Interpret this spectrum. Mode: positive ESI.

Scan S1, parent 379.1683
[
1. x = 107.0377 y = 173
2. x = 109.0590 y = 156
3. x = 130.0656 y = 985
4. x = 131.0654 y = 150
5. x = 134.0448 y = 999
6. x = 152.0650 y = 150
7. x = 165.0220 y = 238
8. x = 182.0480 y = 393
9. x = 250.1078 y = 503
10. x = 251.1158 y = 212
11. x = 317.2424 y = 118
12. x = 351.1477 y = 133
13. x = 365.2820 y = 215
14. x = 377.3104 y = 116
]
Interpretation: Ranked ion formulas (unconfirmed): C19H27N2O4S+ (score 0.15, explains 74%). Eluted at 21.7 min.

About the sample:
Organism or sample type: Bacteria (unidentified marine isolate)
MS platform: micrOTOF-Q II
Study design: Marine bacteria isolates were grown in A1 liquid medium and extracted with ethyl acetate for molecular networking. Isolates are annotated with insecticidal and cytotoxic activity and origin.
Extract: ethyl acetate
Insecticidal activity class: C
Medium: A1 liquid medium
Material: bacterial culture extract
Method: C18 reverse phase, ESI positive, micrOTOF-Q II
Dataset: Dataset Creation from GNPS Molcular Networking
